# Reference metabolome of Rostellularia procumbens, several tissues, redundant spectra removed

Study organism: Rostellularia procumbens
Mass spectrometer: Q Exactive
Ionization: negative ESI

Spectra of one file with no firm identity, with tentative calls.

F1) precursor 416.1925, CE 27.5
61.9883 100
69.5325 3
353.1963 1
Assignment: Best ion formula, uncertain: C19H30NO9-. Confidence 0.73.

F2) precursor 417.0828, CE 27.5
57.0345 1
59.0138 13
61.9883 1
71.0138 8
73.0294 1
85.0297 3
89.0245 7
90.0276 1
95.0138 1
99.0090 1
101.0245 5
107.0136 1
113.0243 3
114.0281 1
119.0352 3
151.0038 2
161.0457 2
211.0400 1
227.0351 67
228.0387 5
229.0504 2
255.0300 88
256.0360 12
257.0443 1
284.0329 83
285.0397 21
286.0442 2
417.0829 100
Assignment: [M-H]- of C20H18O10; probably Juglanin, O=c1c(OC2OC(CO)C(O)C2O)c(-c2ccc(O)cc2)oc2cc(O)cc(O)c12 or a near isomer. Class: Flavonoids. Confidence 0.84.
Ranked candidates for C20H18O10 [M-H]-: 0.20 Juglanin, O=c1c(OC2OC(CO)C(O)C2O)c(-c2ccc(O)cc2)oc2cc(O)cc(O)c12; 0.14 Kaempferol-3-O-arabinoside, O=c1c(OC2OCC(O)C(O)C2O)c(-c2ccc(O)cc2)oc2cc(O)cc(O)c12; 0.66 other
Peak formulas, by exact mass: 59.0138: C2H3O2-; 71.0138: C3H3O2-; 89.0245: C3H5O3-; 101.0245: C4H5O3-; 227.0351: C13H7O4- loss of C7H10O6; 284.0329: C15H8O6-•; 417.0829: C20H17O10- precursor

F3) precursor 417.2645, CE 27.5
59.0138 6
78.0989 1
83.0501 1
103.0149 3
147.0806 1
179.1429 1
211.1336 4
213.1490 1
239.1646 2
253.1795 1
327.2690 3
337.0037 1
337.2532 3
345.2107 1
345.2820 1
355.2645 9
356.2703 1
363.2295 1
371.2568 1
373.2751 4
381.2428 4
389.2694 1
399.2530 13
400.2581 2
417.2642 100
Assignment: Composition C25H37O5-; not identified further. Confidence 1.00.
Peak formulas, by exact mass: 59.0138: C2H3O2-; 83.0501: C5H7O-; 211.1336: C12H19O3-; 213.1490: C12H21O3-; 327.2690: C23H35O- loss of C2H2O4; 337.2532: C24H33O- loss of CH4O4; 355.2645: C24H35O2- loss of CH2O3; 373.2751: C24H37O3- loss of CO2; 389.2694: C24H37O4- loss of CO; 417.2642: C25H37O5- precursor

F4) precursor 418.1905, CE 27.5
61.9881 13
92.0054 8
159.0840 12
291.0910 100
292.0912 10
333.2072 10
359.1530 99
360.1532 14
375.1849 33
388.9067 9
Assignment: Precursor loses HNCO to 375.1849. Tentative formulas, best first: C22H29ClN3O3-, score 0.21. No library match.

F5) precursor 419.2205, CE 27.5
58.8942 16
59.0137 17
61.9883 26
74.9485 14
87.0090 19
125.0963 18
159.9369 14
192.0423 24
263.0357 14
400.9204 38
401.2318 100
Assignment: Low-mass fragments fit 87.0090 C3H3O3-, 59.0137 C2H3O2-. No confident formula. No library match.

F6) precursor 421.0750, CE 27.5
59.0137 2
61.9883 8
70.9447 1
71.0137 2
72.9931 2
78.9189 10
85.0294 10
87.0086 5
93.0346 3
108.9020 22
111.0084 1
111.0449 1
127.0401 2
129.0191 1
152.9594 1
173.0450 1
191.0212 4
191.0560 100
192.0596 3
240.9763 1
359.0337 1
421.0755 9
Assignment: Low-mass fragments fit 87.0086 C3H3O3-, 85.0294 C4H5O2-. No confident formula. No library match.

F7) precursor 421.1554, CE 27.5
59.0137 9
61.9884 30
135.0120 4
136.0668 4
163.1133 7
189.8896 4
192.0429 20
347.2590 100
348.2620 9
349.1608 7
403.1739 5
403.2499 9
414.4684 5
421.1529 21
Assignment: Low-mass fragments fit 163.1133 C11H15O-, 59.0137 C2H3O2-. No confident formula. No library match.

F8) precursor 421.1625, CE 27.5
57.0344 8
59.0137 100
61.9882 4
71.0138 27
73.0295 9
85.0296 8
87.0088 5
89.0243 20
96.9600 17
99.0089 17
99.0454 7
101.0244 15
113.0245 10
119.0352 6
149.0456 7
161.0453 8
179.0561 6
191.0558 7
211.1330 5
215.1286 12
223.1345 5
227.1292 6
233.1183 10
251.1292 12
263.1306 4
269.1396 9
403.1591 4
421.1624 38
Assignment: Low-mass fragments fit 149.0456 C5H9O5-, 119.0352 C4H7O4-, 113.0245 C5H5O3-, 101.0244 C4H5O3-, 99.0454 C5H7O2-, 99.0089 C4H3O3-, 89.0243 C3H5O3-, 85.0296 C4H5O2-, 73.0295 C3H5O2-, 71.0138 C3H3O2-, 59.0137 C2H3O2-, 57.0344 C3H5O-. Tentative formulas, best first: C18H30O9P-, score 0.44; C20H25N2O8-, score 0.16. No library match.

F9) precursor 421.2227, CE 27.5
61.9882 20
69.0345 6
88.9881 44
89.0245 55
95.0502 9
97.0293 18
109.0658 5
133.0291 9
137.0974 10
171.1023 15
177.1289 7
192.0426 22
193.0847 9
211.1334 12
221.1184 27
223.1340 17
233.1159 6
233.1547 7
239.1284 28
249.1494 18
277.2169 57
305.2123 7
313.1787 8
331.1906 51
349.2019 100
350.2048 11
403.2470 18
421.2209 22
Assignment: Best ion formula, uncertain: C23H33O7-. Confidence 0.78.
Peak formulas, by exact mass: 69.0345: C4H5O-; 88.9881: C2HO4-; 89.0245: C3H5O3-; 95.0502: C6H7O-; 97.0293: C5H5O2-; 109.0658: C7H9O-; 133.0291: C8H5O2-; 137.0974: C9H13O-; 171.1023: C9H15O3-; 177.1289: C12H17O-; 192.0426: C10H8O4-•; 211.1334: C12H19O3-; 221.1184: C13H17O3-; 223.1340: C13H19O3- loss of C10H14O4; 233.1547: C15H21O2- loss of C8H12O5; 239.1284: C13H19O4- loss of C10H14O3; 249.1494: C15H21O3- loss of C8H12O4; 277.2169: C18H29O2- loss of C5H4O5; 305.2123: C19H29O3- loss of C4H4O4; 349.2019: C20H29O5- loss of C3H4O2; 421.2209: C23H33O7- precursor

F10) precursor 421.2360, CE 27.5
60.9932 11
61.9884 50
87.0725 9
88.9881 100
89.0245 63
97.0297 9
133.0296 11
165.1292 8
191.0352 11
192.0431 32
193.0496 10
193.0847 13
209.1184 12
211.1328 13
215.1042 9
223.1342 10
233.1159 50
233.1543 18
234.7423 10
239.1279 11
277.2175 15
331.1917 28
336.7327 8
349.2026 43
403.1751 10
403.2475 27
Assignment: Low-mass fragments fit 165.1292 C11H17O-, 97.0297 C5H5O2-, 89.0245 C3H5O3-. No confident formula. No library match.

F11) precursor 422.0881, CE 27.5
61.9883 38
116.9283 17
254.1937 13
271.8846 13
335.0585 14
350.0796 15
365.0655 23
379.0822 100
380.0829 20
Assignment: Precursor loses HNCO to 379.0822. Tentative formulas, best first: C22H16NO8-, score 0.78; C14H20N3O10S-, score 0.16. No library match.

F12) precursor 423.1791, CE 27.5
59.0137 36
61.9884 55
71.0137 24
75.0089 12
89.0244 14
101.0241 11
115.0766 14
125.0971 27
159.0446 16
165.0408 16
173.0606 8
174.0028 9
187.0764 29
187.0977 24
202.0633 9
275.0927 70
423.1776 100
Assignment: Low-mass fragments fit 125.0971 C8H13O-, 115.0766 C6H11O2-, 101.0241 C4H5O3-, 89.0244 C3H5O3-, 75.0089 C2H3O3-, 71.0137 C3H3O2-, 59.0137 C2H3O2-. No confident formula. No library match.

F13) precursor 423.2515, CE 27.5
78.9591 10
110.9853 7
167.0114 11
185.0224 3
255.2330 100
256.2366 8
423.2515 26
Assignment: [M-H]- of C20H41O7P; a weak lead is CCCCCCCCCCCCCCCC(=O)OCC(O)COP(=O)(O)OC or something close to it. Class: Glycerophospholipids. Confidence 0.56.
Ranked candidates for C20H41O7P [M-H]-: 0.56 CCCCCCCCCCCCCCCC(=O)OCC(O)COP(=O)(O)OC; 0.04 CCCCCCCCCCCCCCCC(=O)OC(CO)COP(=O)(O)OC (in silico); 0.04 (2-methoxy-3-phosphonooxypropyl) hexadecanoate, CCCCCCCCCCCCCCCC(=O)OCC(COP(=O)(O)O)OC; 0.36 other
Peak formulas, by exact mass: 78.9591: O3P-; 110.9853: CH4O4P-; 167.0114: C4H8O5P-; 255.2330: C16H31O2- loss of C4H9O5P; 423.2515: C20H40O7P- precursor

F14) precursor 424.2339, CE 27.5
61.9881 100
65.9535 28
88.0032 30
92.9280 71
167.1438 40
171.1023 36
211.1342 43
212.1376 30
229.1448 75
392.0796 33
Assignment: Best ion formula, uncertain: C22H34NO7-. Confidence 0.69.
Peak formulas, by exact mass: 88.0032: C2H2NO3-; 167.1438: C11H19O-; 171.1023: C9H15O3-; 211.1342: C12H19O3-; 229.1448: C12H21O4- loss of C10H13NO3

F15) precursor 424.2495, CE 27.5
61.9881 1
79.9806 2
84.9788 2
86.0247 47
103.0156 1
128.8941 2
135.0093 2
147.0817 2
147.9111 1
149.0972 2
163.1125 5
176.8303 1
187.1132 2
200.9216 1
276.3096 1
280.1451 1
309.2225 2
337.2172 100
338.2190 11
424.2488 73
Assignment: Best ion formula, uncertain: C26H34NO4-. Confidence 0.80.
Peak formulas, by exact mass: 86.0247: C3H4NO2-; 163.1125: C11H15O-; 337.2172: C23H29O2- loss of C3H5NO2; 424.2488: C26H34NO4- precursor

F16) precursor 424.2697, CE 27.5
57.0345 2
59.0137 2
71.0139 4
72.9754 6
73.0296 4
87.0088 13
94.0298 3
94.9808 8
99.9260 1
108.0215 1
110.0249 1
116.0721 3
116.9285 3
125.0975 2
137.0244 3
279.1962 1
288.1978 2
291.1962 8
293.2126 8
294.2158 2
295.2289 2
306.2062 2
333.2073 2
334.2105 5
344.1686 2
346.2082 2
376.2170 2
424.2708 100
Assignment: Precursor loses C3H9NO2 to 333.2073. Low-mass fragments fit 125.0975 C8H13O-, 116.0721 C5H10NO2-, 110.0249 C5H4NO2-, 94.0298 C5H4NO-, 87.0088 C3H3O3-, 73.0296 C3H5O2-, 71.0139 C3H3O2-, 59.0137 C2H3O2-, 57.0345 C3H5O-. Tentative formulas, best first: C23H38NO6-, score 0.33. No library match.

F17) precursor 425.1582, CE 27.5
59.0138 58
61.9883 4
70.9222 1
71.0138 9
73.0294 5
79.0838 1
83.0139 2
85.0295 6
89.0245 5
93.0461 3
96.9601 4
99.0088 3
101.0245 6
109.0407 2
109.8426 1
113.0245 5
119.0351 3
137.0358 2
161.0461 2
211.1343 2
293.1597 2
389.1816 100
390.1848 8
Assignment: Precursor loses HCl to 389.1816. Low-mass fragments fit 101.0245 C4H5O3-, 85.0295 C4H5O2-, 71.0138 C3H3O2-, 59.0138 C2H3O2-. No confident formula. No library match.

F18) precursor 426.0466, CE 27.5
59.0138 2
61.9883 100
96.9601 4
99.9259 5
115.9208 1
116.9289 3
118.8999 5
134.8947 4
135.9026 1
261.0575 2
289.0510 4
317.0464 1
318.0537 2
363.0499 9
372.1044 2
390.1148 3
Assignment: Tentative formulas, best first: C20H12NO10-, score 0.75. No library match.

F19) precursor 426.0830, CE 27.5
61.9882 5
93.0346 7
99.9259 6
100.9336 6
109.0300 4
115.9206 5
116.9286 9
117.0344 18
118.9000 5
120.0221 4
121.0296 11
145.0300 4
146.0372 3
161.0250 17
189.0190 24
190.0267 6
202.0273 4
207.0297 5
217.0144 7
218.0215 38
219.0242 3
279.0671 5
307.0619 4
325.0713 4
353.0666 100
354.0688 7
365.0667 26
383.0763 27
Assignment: Low-mass fragments fit 117.0344 C8H5O-, 93.0346 C6H5O-. No confident formula. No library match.
